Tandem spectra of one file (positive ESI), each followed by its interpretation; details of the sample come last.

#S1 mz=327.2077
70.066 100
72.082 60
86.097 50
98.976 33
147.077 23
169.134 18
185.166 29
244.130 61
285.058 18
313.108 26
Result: By mass alone: 169.134 C9H17N2O+, 86.097 C5H12N+. Possible markers: 86.097 (leucine or isoleucine immonium). No confident formula. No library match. Retention 4.5 min.

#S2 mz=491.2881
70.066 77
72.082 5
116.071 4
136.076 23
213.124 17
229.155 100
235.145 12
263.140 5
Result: Best ion formula, uncertain: C25H39N4O6+. (p = 0.89). Retention 4.3 min.
Peak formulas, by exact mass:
  263.140 C14H19N2O3+
  235.145 C13H19N2O2+
  229.155 C11H21N2O3+
  213.124 C10H17N2O3+
  136.076 C8H10NO+
  116.071 C5H10NO2+
  72.082 C4H10N+
  70.066 C4H8N+

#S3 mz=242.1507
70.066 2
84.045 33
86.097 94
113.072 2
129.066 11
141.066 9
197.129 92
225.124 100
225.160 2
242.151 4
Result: Tentatively CC(C)CC1NC(=O)C(CCC(N)=O)NC1=O or a related isomer (C11H19N3O3, [M+H]+). Class: Carboxylic acids and derivatives. (p = 0.64). Retention 4.3 min.
Peak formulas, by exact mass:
  242.151 precursor
  225.124 C11H17N2O3+ (NH3 lost)
  197.129 C10H17N2O2+ (CH3NO lost)
  141.066 C6H9N2O2+ (C5H11NO lost)
  129.066 C5H9N2O2+ (C6H11NO lost)
  86.097 C5H12N+ (C6H8N2O3 lost)
  84.045 C4H6NO+ (C7H14N2O2 lost)
Ranked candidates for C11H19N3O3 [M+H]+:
  CC(C)CC1NC(=O)C(CCC(N)=O)NC1=O: 0.64
  3-(5-butan-2-yl-3,6-dioxopiperazin-2-yl)propanamide, CCC(C)C1NC(=O)C(CCC(N)=O)NC1=O (in silico): 0.03
  none of these: 0.33

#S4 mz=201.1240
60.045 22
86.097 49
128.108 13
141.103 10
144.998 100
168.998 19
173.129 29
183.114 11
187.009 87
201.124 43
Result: Ion formula C9H17N2O3+; adduct and structure open. A better scan would help confirm this. Much of the strong signal is not assigned to this ion. Retention 4.3 min.

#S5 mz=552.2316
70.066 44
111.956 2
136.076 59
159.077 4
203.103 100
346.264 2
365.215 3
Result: Tentatively CC(NC(=O)C(N)CC(=O)O)C(=O)NC(Cc1ccc(O)cc1)C(=O)N1CCCC1C(=O)NC(CO)C(=O)O or a related isomer (C24H33N5O10, [M+H]+). Class: Polypeptides. (p = 0.52). Retention 4.5 min.
Peak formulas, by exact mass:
  203.103 C8H15N2O4+
  136.076 C8H10NO+
  70.066 C4H8N+
Ranked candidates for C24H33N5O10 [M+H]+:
  CC(NC(=O)C(N)CC(=O)O)C(=O)NC(Cc1ccc(O)cc1)C(=O)N1CCCC1C(=O)NC(CO)C(=O)O: 0.24
  NCC(=O)NC(CCC(=O)O)C(=O)NC(Cc1ccc(O)cc1)C(=O)N1CCCC1C(=O)NC(CO)C(=O)O (in silico): 0.03
  none of these: 0.73

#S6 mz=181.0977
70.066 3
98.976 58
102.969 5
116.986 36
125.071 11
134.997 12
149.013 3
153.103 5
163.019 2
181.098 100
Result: Ion formula C9H13N2O2+; adduct and structure open. May be an in-source fragment. Retention 4.4 min.

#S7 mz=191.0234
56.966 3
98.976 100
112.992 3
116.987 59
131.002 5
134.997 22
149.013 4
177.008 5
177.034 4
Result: Reads as calcium adduct ion (CaC5H11O5+). (p = 0.88). Retention 4.3 min.

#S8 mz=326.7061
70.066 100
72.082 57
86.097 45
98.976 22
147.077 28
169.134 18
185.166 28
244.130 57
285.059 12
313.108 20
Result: By mass alone: 86.097 C5H12N+. Possible markers: 86.097 (leucine or isoleucine immonium). No confident formula. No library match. Retention 4.5 min.

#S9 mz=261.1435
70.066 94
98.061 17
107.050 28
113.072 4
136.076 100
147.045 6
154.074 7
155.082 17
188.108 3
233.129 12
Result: By mass alone: 155.082 C7H11N2O2+, 98.061 C5H8NO+. No confident formula. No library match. Retention 4.3 min.

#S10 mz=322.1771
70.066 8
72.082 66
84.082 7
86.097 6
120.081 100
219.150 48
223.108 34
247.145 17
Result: Likely Val-Phe-Gly, CC(C)C(N)C(=O)NC(Cc1ccccc1)C(=O)NCC(=O)O or a close isomer (C16H23N3O4, [M+H]+). Class: Polypeptides. (p = 0.73). Retention 4.5 min.
Peak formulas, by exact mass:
  247.145 C14H19N2O2+ (C2H5NO2 lost)
  223.108 C11H15N2O3+ (C5H9NO lost)
  219.150 C13H19N2O+ (C3H5NO3 lost)
  120.081 C8H10N+
  86.097 C5H12N+
  84.082 C5H10N+
  72.082 C4H10N+
  70.066 C4H8N+
Ranked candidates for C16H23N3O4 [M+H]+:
  Val-Phe-Gly, CC(C)C(N)C(=O)NC(Cc1ccccc1)C(=O)NCC(=O)O: 0.73
  none of these: 0.27

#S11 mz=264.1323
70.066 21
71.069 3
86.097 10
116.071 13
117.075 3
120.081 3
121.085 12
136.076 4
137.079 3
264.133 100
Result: Tentatively CC(C)CC1NC(=O)C(CCC(N)=O)NC1=O or a related isomer (C11H19N3O3, [M+Na]+). Class: Carboxylic acids and derivatives. This ion alone may not settle the call. (p = 0.55). Retention 4.5 min.
Peak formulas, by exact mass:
  264.133 precursor
  136.076 C8H10NO+ (C3H9N2NaO2 lost)
  120.081 C8H10N+ (C3H9N2NaO3 lost)
  116.071 C5H10NO2+ (C6H9N2NaO lost)
  86.097 C5H12N+ (C6H7N2NaO3 lost)
  70.066 C4H8N+ (C7H11N2NaO3 lost)

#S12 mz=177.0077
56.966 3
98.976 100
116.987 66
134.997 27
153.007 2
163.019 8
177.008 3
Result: Reads as calcium adduct ion (CaC4H9O5+). (p = 0.91). Retention 4.5 min.

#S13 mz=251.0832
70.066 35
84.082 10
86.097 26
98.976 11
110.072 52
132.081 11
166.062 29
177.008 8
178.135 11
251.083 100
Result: Ion formula C10H16N2NaO2S+; adduct and structure open. This ion alone may not settle the call. Retention 4.4 min.

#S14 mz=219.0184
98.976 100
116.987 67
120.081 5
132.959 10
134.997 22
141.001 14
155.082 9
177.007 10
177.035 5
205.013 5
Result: Tentative formulas, best first: C4H13O6P2+, score 0.27. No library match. Retention 4.3 min.

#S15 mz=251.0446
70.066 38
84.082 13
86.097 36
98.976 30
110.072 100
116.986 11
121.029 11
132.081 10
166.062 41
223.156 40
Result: By mass alone: 110.072 C5H8N3+. Possible markers: 110.072 (histidine immonium). No confident formula. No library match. Retention 4.2 min.

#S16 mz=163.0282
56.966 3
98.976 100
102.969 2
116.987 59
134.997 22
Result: Reads as inorganic or metal-containing ion. (p = 0.80). Retention 4.4 min.

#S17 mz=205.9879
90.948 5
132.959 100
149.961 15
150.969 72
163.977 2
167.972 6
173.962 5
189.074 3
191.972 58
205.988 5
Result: Reads as inorganic or metal-containing ion. (p = 0.80). Retention 4.4 min.

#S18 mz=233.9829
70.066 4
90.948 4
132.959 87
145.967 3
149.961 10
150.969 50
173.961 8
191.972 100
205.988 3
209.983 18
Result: Reads as inorganic or metal-containing ion. (p = 0.80). Retention 4.5 min.

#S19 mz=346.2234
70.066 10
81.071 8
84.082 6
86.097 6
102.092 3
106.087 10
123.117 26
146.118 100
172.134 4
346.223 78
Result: Likely formula C17H31NO6 ([M+H]+, ion C17H32NO6+). (p = 0.84). Retention 4.4 min.
Peak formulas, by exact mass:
  346.223 precursor
  172.134 C9H18NO2+ (C8H14O4 lost)
  146.118 C7H16NO2+
  123.117 C9H15+
  106.087 C4H12NO2+
  86.097 C5H12N+
  84.082 C5H10N+
  81.071 C6H9+
  70.066 C4H8N+
Ranked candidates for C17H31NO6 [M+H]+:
  CC(C)(O)CON1C(C)(C)CC(OC(=O)CCC(=O)O)CC1(C)C: 0.30
  CC1(C)CC(OC(=O)CCC(=O)O)CC(C)(C)N1CCOCCO (in silico): 0.03
  none of these: 0.67

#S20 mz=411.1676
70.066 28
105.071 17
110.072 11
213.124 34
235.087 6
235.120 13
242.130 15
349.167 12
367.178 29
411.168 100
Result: Mass differences fit CO2 to 367.178. By mass alone: 110.072 C5H8N3+, 105.071 C8H9+. Possible markers: 110.072 (histidine immonium). No confident formula. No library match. Retention 4.5 min.

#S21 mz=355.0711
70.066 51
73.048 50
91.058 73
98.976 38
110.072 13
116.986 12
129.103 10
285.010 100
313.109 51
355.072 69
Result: Reads as siloxane background ion. A better scan would help confirm this. (p = 0.93). Retention 4.4 min.

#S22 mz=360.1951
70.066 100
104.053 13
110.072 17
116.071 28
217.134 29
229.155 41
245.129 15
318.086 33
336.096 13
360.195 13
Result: Likely formula C16H29N3O4S ([M+H]+, ion C16H30N3O4S+). A better scan would help confirm this. (p = 0.76). Retention 4.4 min.
Peak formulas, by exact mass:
  360.195 precursor
  245.129 C14H17N2O2+ (C2H13NO2S lost)
  229.155 C11H21N2O3+ (C5H9NOS lost)
  217.134 C13H17N2O+ (C3H13NO3S lost)
  116.071 C5H10NO2+
  110.072 C5H8N3+
  104.053 C4H10NS+
  70.066 C4H8N+
Ranked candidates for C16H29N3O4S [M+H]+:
  Met-Pro-Leu, CSCCC(N)C(=O)N1CCCC1C(=O)NC(CC(C)C)C(=O)O: 0.14
  Met-Pro-Ile, CCC(C)C(NC(=O)C1CCCN1C(=O)C(N)CCSC)C(=O)O: 0.12
  none of these: 0.74

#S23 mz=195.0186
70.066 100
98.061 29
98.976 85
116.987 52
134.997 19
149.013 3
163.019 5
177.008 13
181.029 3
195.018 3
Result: Reads as calcium adduct ion (CaC4H11O6+). (p = 0.76). Retention 4.3 min.

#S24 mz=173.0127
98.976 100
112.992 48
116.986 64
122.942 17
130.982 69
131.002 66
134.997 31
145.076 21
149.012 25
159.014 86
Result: Reads as calcium adduct ion (CaC5H9O4+). (p = 0.53). Retention 4.4 min.

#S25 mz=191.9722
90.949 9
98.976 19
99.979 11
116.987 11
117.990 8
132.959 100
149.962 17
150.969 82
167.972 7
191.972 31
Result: Reads as inorganic or metal-containing ion. (p = 0.80). Retention 4.5 min.

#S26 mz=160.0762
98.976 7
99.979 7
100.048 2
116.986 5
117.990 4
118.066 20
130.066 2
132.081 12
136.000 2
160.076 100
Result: [M+H]+ of C10H9NO; best candidate, uncertain: Indole-3-acetaldehyde, O=CCc1c[nH]c2ccccc12. (p = 0.57). Retention 4.4 min.
Peak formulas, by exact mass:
  160.076 precursor
  132.081 C9H10N+ (CO lost)
  130.066 C9H8N+ (CH2O lost)
  118.066 C8H8N+ (C2H2O lost)
Ranked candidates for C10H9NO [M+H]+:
  Indole-3-acetaldehyde, O=CCc1c[nH]c2ccccc12: 0.57
  none of these: 0.43

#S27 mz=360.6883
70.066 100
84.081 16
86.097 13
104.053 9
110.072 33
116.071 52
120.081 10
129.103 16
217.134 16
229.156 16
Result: By mass alone: 129.103 C6H13N2O+, 120.081 C8H10N+, 116.071 C5H10NO2+, 110.072 C5H8N3+, 86.097 C5H12N+, 84.081 C5H10N+. Possible markers: 110.072 (histidine immonium), 84.081 (lysine or pipecolate immonium). No confident formula. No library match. Retention 4.4 min.

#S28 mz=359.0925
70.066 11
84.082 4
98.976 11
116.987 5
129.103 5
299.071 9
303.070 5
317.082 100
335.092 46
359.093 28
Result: Mass differences fit C2H2O to 317.082. By mass alone: 129.103 C6H13N2O+. No confident formula. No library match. Retention 4.4 min.

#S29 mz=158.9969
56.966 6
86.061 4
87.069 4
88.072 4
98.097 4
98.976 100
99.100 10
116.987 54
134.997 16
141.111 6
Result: Reads as inorganic or metal-containing ion. (p = 0.80). Retention 4.4 min.

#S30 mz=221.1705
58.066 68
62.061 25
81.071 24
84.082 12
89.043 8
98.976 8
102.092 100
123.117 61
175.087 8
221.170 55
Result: By mass alone: 102.092 C5H12NO+. No confident formula. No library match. Retention 4.4 min.

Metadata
Species: Rahnella aquatilis
Mass spectrometer: Q Exactive
Preparation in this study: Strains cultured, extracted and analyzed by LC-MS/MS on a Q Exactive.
Strain: DSM 4594
Title: Tiny Earth JGI strains Batch 1
Repository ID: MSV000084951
